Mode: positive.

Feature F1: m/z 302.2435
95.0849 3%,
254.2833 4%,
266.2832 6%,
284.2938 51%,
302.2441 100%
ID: The ion is C18H33NNaO+. This ion alone may not settle the call. tR 1204 s.

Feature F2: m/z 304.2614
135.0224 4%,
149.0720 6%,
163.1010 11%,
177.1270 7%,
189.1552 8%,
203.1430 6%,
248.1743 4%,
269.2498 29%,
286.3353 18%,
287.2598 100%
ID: Best ion formula, uncertain: C20H34NO+. tR 1227 s.
Fragment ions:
  177.1270 = C12H17O+
  203.1430 = C14H19O+
  287.2598 = C20H33N+•

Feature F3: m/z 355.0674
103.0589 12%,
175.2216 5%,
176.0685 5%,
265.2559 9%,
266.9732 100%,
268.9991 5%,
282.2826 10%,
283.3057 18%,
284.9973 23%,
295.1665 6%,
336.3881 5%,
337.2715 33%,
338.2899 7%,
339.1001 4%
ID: Reads as siloxane background ion. This scan alone may not settle the call. tR 1244 s.

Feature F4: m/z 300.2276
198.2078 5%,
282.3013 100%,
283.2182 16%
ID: The ion is C18H31NNaO+. This ion alone may not settle the call. tR 1221 s.

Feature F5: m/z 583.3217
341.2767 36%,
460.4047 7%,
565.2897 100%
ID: Best ion formula, uncertain: C27H52O11P+. This scan alone may not settle the call. Some main peaks are unassigned, so the spectrum may be mixed. tR 1199 s.

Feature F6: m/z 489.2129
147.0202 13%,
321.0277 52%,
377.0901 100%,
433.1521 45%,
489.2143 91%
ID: Precursor loses C4H8 to 433.1521. Ranked ion formulas (unconfirmed): C28H35NaO4P+, score 0.16. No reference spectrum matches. tR 1244 s.

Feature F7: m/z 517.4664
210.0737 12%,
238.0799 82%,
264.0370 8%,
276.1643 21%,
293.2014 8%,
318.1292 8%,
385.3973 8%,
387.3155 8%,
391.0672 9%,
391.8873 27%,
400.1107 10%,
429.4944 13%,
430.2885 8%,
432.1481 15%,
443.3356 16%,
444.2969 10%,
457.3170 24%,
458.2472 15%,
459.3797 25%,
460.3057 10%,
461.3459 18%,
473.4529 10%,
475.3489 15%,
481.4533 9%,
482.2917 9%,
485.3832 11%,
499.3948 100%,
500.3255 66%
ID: Best ion formula, uncertain: C31H62N2NaO2+. This ion alone may not settle the call. tR 1215 s.

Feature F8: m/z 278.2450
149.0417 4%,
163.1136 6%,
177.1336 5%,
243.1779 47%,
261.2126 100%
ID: The ion is C18H32NO+. This scan alone may not settle the call. Some main peaks are unassigned, so the spectrum may be mixed. tR 1213 s.

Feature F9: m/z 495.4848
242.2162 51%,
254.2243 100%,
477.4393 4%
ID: Best ion formula, uncertain: C31H63N2O2+. This scan alone may not settle the call. tR 1204 s.

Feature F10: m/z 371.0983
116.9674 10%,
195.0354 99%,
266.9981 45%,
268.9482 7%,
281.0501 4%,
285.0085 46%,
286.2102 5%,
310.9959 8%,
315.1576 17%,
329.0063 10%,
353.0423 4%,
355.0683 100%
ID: Reads as siloxane background ion. tR 1235 s.

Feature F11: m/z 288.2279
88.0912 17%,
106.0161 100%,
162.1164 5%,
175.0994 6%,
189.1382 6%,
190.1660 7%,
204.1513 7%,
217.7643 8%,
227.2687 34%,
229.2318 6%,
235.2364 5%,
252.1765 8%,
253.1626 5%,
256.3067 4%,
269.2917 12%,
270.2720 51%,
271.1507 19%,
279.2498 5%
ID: Best ion formula, uncertain: C17H31NNaO+. This ion alone may not settle the call. Some main peaks are unassigned, so the spectrum may be mixed. tR 1207 s.

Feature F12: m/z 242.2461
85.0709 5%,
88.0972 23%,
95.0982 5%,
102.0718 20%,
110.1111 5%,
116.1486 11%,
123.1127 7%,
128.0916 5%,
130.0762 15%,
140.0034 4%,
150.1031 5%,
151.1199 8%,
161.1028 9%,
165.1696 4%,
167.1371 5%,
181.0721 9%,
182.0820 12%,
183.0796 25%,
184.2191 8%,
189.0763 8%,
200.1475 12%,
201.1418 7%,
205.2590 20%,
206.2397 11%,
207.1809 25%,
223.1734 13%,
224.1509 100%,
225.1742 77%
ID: Best ion formula, uncertain: C15H32NO+. This scan alone may not settle the call. Some main peaks are unassigned, so the spectrum may be mixed. tR 1198 s.

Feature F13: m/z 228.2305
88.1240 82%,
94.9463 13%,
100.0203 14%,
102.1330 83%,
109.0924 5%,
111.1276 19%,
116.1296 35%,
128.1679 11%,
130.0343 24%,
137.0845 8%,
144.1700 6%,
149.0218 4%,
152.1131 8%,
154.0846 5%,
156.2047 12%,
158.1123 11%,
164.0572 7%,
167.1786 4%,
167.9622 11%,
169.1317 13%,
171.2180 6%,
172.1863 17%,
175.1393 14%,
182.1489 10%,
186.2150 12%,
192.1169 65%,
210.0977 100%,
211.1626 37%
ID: Best ion formula, uncertain: C14H30NO+. Some main peaks are unassigned, so the spectrum may be mixed. tR 1196 s.

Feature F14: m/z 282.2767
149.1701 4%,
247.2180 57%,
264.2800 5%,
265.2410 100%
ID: Best ion formula, uncertain: C18H36NO+. tR 1197 s.

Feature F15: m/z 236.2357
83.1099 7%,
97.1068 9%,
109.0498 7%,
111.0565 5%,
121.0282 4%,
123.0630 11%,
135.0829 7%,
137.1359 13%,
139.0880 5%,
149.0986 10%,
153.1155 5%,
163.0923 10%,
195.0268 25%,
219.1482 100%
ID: Best ion formula, uncertain: C16H30N+. This scan alone may not settle the call. Some main peaks are unassigned, so the spectrum may be mixed. tR 1192 s.

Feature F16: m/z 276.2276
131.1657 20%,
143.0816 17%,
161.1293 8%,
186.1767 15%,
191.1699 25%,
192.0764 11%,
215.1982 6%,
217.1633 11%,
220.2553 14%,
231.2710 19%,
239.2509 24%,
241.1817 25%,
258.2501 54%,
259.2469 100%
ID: The ion is C16H31NNaO+. This ion alone may not settle the call. Some main peaks are unassigned, so the spectrum may be mixed. tR 1238 s.

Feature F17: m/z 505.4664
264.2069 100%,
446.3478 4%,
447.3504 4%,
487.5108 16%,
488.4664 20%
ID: Best ion formula, uncertain: C30H62N2NaO2+. This ion alone may not settle the call. tR 1230 s.

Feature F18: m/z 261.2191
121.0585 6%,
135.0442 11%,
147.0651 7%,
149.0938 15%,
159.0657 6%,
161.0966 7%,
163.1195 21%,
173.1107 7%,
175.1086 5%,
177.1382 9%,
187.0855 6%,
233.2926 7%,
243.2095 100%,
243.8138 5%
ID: Best ion formula, uncertain: C18H29O+. tR 1226 s.
Fragment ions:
  243.2095 = C18H27+

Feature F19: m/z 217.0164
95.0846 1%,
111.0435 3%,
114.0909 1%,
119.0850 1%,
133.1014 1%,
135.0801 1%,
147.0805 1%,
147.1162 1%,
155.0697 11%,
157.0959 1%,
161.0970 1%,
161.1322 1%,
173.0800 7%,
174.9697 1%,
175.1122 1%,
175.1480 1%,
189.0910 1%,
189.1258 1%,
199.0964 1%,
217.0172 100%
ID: Precursor loses C3H6 to 174.9697. Low-mass fragments fit 111.0435 C6H7O2+. Formula: undetermined. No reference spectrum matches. tR 1230 s.

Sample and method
Source: Homo sapiens
Acquired on: LTQ Orbitrap Velos
Preparation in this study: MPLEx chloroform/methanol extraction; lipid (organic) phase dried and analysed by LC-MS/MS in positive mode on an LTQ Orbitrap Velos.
Method: lipidomics, positive mode
Time: 24 hours
Treatment: MERS-CoV delta4b mutant infection
Material: Calu-3 2B4 cells
Data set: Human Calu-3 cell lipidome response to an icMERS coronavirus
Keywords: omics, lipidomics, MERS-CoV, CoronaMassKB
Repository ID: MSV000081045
